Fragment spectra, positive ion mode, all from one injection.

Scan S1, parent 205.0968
59.0315 : 4;
70.0655 : 7 [C4H8N+];
88.0217 : 5;
100.0757 : 6 [C5H10NO+];
116.0532 : 7;
119.9173 : 5;
120.0809 : 9 [C8H10N+ (C3H3NO2 lost)];
132.0479 : 6;
132.0807 : 8 [C9H10N+ (C2H3NO2 lost)];
133.0317 : 6;
144.0808 : 9 [C10H10N+ (CH3NO2 lost)];
146.0601 : 58 [C9H8NO+ (C2H5NO lost)];
160.0749 : 6 [C10H10NO+ (CH3NO lost)];
164.0708 : 11 [C9H10NO2+ (C2H3N lost)];
188.0704 : 100 [C11H10NO2+ (NH3 lost)];
190.0744 : 6;
205.0967 : 10 [precursor]
What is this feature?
[M+H]+ of C11H12N2O2; a weak lead is 2-(1H-indol-3-ylmethylamino)acetic acid, O=C(O)CNCc1c[nH]c2ccccc12 or something close to it. Confidence 0.58. It comes off at 142 s.
Chance of each structure for C11H12N2O2 [M+H]+: 2-(1H-indol-3-ylmethylamino)acetic acid, O=C(O)CNCc1c[nH]c2ccccc12, p=0.27; Tryptophan, NC(Cc1c[nH]c2ccccc12)C(=O)O, p=0.08; none of these, p=0.65

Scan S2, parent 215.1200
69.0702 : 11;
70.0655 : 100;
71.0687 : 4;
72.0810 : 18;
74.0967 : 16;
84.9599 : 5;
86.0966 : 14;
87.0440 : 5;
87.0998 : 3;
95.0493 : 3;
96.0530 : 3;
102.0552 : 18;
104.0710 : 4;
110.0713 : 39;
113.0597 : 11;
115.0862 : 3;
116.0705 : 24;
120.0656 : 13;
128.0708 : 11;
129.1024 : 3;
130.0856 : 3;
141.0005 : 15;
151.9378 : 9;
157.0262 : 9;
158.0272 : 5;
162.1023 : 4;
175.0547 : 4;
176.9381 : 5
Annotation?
Tentative composition C10H17N2O3+. What was isolated is the M+2 isotope of that ion. Confidence 0.52. It comes off at 175 s.

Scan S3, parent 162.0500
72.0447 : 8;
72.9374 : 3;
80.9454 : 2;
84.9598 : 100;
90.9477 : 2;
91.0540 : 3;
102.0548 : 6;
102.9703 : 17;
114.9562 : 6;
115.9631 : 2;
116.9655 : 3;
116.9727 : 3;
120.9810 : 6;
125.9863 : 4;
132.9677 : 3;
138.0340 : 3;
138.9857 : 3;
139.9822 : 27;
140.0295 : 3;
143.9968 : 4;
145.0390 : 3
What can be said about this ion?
No confident match or formula. It comes off at 172 s.

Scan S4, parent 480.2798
70.0654 : 90 [C4H8N+];
86.0965 : 14 [C5H12N+];
110.0712 : 11 [C5H8N3+];
116.0705 : 13 [C5H10NO2+];
127.0865 : 17 [C6H11N2O+];
155.0814 : 100 [C7H11N2O2+];
156.0856 : 3;
166.0610 : 10 [C7H8N3O2+];
178.1338 : 5 [C10H16N3+];
183.0764 : 3;
183.1491 : 84 [C10H19N2O+];
184.1524 : 4;
211.1440 : 12 [C11H19N2O2+];
213.1233 : 3;
223.1562 : 6 [C11H19N4O+];
229.1544 : 4;
234.1235 : 8 [C12H16N3O2+];
240.1705 : 14 [C12H22N3O2+];
251.1500 : 30;
252.1338 : 21 [C12H18N3O3+];
252.1537 : 4;
268.1653 : 5 [C13H22N3O3+];
337.2230 : 52 [C17H29N4O3+];
338.2261 : 4;
364.2342 : 11 [C18H30N5O3+];
365.2171 : 31 [C18H29N4O4+];
366.2207 : 3;
480.2820 : 7 [precursor]
Annotation?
[M+H]+ of C23H37N5O6; a weak lead is CCC(C)C(NC(=O)C1CCCN1C(=O)CNC(=O)C1CCCN1)C(=O)N1CCCC1C(=O)O or something close to it. Likely class: Polypeptides. Confidence 0.55. It comes off at 229 s.
Chance of each structure for C23H37N5O6 [M+H]+: CCC(C)C(NC(=O)C1CCCN1C(=O)CNC(=O)C1CCCN1)C(=O)N1CCCC1C(=O)O, p=0.55; CC(C)CC(NC(=O)C1CCCN1C(=O)CNC(=O)C1CCCN1)C(=O)N1CCCC1C(=O)O (in silico), p=0.03; none of these, p=0.42

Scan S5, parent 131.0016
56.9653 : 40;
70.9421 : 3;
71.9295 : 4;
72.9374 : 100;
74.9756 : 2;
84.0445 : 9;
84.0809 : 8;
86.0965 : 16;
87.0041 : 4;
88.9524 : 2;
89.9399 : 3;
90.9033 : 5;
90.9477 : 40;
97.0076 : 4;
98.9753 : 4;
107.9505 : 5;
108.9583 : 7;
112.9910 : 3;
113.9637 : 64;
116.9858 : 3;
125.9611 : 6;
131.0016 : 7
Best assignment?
Reads as inorganic or metal-containing ion. Confidence 0.80. It comes off at 127 s.

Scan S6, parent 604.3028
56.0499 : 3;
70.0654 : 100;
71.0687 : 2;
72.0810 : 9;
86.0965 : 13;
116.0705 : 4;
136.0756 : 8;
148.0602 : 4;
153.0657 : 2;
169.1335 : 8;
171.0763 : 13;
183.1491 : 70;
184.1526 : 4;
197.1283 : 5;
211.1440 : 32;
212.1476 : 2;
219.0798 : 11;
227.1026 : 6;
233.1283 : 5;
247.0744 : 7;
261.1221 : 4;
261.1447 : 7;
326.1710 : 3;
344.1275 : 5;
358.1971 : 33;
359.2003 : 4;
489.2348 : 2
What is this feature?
Low-mass fragments fit 171.0763 C7H11N2O3+, 169.1335 C9H17N2O+, 136.0756 C8H10NO+, 86.0965 C5H12N+, 72.0810 C4H10N+, 70.0654 C4H8N+. Possible markers: 70.0654 (proline immonium). It comes off at 223 s.

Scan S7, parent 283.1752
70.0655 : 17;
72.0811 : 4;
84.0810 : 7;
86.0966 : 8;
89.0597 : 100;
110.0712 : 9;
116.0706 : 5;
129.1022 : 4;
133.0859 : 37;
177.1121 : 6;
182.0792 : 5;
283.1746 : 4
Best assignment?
Low-mass fragments fit 133.0859 C6H13O3+, 110.0712 C5H8N3+, 89.0597 C4H9O2+, 86.0966 C5H12N+, 84.0810 C5H10N+, 70.0655 C4H8N+. Possible markers: 133.0859 (polyethylene glycol unit), 89.0597 (polyethylene glycol unit), 70.0655 (proline immonium). It comes off at 189 s.

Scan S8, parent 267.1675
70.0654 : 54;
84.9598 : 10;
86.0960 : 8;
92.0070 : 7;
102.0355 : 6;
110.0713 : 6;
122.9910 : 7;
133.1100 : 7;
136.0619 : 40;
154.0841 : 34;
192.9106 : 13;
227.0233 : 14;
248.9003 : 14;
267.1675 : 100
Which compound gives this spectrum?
Low-mass fragments fit 136.0619 C5H6N5+, 86.0960 C5H12N+, 70.0654 C4H8N+. Possible markers: 136.0619 (protonated adenine), 70.0654 (proline immonium). It comes off at 165 s.

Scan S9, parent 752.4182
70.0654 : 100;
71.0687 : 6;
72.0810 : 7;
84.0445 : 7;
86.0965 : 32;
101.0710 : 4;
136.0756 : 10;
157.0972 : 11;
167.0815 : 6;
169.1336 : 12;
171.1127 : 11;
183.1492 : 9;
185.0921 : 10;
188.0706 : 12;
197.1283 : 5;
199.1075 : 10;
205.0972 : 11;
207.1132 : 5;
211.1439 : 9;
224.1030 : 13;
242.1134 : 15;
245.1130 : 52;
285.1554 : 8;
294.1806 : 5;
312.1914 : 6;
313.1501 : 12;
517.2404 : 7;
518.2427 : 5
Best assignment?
Low-mass fragments fit 171.1127 C8H15N2O2+, 169.1336 C9H17N2O+, 167.0815 C8H11N2O2+, 157.0972 C7H13N2O2+, 136.0756 C8H10NO+, 86.0965 C5H12N+, 84.0445 C4H6NO+, 72.0810 C4H10N+, 70.0654 C4H8N+. Possible markers: 86.0965 (leucine or isoleucine immonium), 70.0654 (proline immonium). It comes off at 245 s.

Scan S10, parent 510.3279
70.0654 : 55 [C4H8N+];
72.0810 : 20 [C4H10N+];
84.0444 : 2;
84.0808 : 2;
86.0965 : 6 [C5H12N+];
110.0713 : 3;
116.0706 : 15 [C5H10NO2+];
129.1022 : 2;
156.0767 : 2;
169.1336 : 4;
171.1492 : 14 [C9H19N2O+];
197.1286 : 5 [C10H17N2O2+];
199.1440 : 15 [C10H19N2O2+];
213.1234 : 100 [C10H17N2O3+];
214.1268 : 5;
215.1391 : 3;
312.1914 : 6 [C15H26N3O4+]
What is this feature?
[M+H]+ of C25H43N5O6; probably CC(C)C(N)C(=O)NC(C(=O)NC(C(=O)N1CCCC1C(=O)N1CCCC1C(=O)O)C(C)C)C(C)C or a near isomer. Confidence 0.78. It comes off at 227 s.
Chance of each structure for C25H43N5O6 [M+H]+: CC(C)C(N)C(=O)NC(C(=O)NC(C(=O)N1CCCC1C(=O)N1CCCC1C(=O)O)C(C)C)C(C)C, p=0.78; none of these, p=0.22

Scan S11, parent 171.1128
55.0548 : 3;
70.0653 : 3;
72.0446 : 8 [C3H6NO+ (C5H9NO lost)];
72.0810 : 100 [C4H10N+ (C4H5NO2 lost)];
73.0844 : 3;
83.0856 : 2;
84.0446 : 4 [C4H6NO+ (C4H9NO lost)];
86.0965 : 12 [C5H12N+ (C3H3NO2 lost)];
88.9527 : 4;
89.0710 : 13 [C3H9N2O+ (C5H6O lost)];
89.9398 : 4;
97.0075 : 3;
100.0756 : 3;
107.9504 : 3;
120.0233 : 2;
125.9609 : 6;
130.0079 : 3;
130.9663 : 9;
143.1178 : 23 [C7H15N2O+ (CO lost)];
148.0183 : 6;
148.9770 : 25
Which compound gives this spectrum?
C8H15N2O2+; most likely C8H14N2O2 as [M+H]+. No structure assigned. Confidence 0.70. It comes off at 200 s.
Chance of each structure for C8H14N2O2 [M+H]+: 2-methyl-5-propan-2-yl-2,5-dihydropyrazine-3,6-diol, CC1N=C(O)C(C(C)C)N=C1O, p=0.08; 3-(2-methylpropyl)piperazine-2,5-dione, CC(C)CC1NC(=O)CNC1=O, p=0.04; none of these, p=0.88

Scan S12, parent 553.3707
56.0499 : 6 [C3H6N+];
70.0654 : 100 [C4H8N+];
72.0810 : 49 [C4H10N+];
84.0444 : 18 [C4H6NO+];
84.0808 : 68 [C5H10N+];
86.0965 : 31 [C5H12N+];
98.0602 : 4 [C5H8NO+];
101.1074 : 8 [C5H13N2+];
102.0549 : 10 [C4H8NO2+];
104.0528 : 8;
116.0704 : 6 [C5H10NO2+];
126.0549 : 5 [C6H8NO2+];
129.1022 : 58 [C6H13N2O+];
130.0863 : 10 [C6H12NO2+];
147.1127 : 27 [C6H15N2O2+];
169.1335 : 8 [C9H17N2O+];
183.1491 : 41 [C10H19N2O+];
197.1282 : 7 [C10H17N2O2+];
201.1233 : 8 [C9H17N2O3+];
211.1440 : 49 [C11H19N2O2+];
213.1234 : 10 [C10H17N2O3+];
214.1263 : 8;
226.1550 : 22 [C11H20N3O2+];
244.1654 : 100 [C11H22N3O3+];
245.1684 : 6;
310.2119 : 7 [C16H28N3O3+];
343.2338 : 5 [C16H31N4O4+];
553.3707 : 27 [precursor]
Identity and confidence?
Tentative composition C27H49N6O6+. Confidence 0.57. It comes off at 202 s.
Chance of each structure for C27H48N6O6 [M+H]+: CCC(C)C(NC(=O)C1CCCN1)C(=O)NC(C(=O)N1CCCC1C(=O)NC(CCCCN)C(=O)O)C(C)C (in silico), p=0.06; CC(C)CC(N)C(=O)N1CCCC1C(=O)N1CCCC1C(=O)NC(CCCCN)C(=O)NC(C(=O)O)C(C)C (in silico), p=0.03; CC(C)CC(NC(=O)C(NC(=O)C1CCCN1)C(C)C)C(=O)N1CCCC1C(=O)NC(CCCCN)C(=O)O (in silico), p=0.03; none of these, p=0.88

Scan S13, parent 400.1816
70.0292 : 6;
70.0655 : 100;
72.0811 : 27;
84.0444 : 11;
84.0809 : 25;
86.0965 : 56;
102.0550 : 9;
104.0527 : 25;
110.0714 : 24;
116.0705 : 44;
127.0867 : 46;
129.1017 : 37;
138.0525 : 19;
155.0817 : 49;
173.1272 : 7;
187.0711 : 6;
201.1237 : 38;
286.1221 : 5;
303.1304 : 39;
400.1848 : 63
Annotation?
Low-mass fragments fit 155.0817 C7H11N2O2+, 127.0867 C6H11N2O+, 116.0705 C5H10NO2+, 110.0714 C5H8N3+, 102.0550 C4H8NO2+, 86.0965 C5H12N+, 84.0809 C5H10N+, 84.0444 C4H6NO+, 72.0811 C4H10N+, 70.0655 C4H8N+, 70.0292 C3H4NO+. Possible markers: 110.0714 (histidine immonium), 86.0965 (leucine or isoleucine immonium), 84.0809 (lysine or pipecolate immonium). It comes off at 181 s.

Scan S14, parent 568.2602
70.0654 : 100 [C4H8N+];
71.0688 : 9;
72.0811 : 9 [C4H10N+];
84.0444 : 12 [C4H6NO+];
84.0810 : 14 [C5H10N+];
86.0965 : 25 [C5H12N+];
101.0709 : 9 [C4H9N2O+];
110.0712 : 14 [C5H8N3+];
116.0706 : 14 [C5H10NO2+];
129.1021 : 11 [C6H13N2O+];
156.0768 : 10 [C6H10N3O2+];
213.1233 : 71 [C10H17N2O3+];
225.0985 : 12 [C9H13N4O3+];
226.0828 : 10 [C9H12N3O4+];
234.0846 : 11;
243.1089 : 21 [C9H15N4O4+];
250.1161 : 14;
252.0950 : 11;
278.1111 : 23;
296.1214 : 29;
319.1738 : 23;
356.1935 : 12 [C15H26N5O5+];
363.2002 : 53;
391.1965 : 8;
407.2269 : 11 [C19H35O9+];
409.2059 : 22 [C18H33O10+];
524.2324 : 51;
568.2587 : 73 [precursor]
What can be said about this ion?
Tentative composition C25H38N5O10+. This spectrum alone may not be enough to confirm it. Confidence 0.60. It comes off at 192 s.

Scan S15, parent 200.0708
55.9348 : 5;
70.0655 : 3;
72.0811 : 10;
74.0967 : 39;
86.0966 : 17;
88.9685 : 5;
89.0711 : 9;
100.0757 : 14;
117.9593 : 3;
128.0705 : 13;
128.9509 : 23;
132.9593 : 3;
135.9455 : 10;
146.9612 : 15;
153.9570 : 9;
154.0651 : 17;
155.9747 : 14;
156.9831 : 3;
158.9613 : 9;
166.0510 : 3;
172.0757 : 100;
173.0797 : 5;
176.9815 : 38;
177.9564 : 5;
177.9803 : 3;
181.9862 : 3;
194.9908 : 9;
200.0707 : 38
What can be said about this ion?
Tentative composition C12H10NO2+. It comes off at 157 s.

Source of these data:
Organism: Escherichia coli
Mass spectrometer: Q Exactive
Preparation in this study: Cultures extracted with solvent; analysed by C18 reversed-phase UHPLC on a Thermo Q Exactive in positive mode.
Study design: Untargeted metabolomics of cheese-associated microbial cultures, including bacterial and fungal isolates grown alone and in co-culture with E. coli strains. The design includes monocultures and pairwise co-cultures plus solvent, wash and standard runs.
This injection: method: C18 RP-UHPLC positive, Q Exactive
Data set: cheese cultures - Jan 2018
Accession: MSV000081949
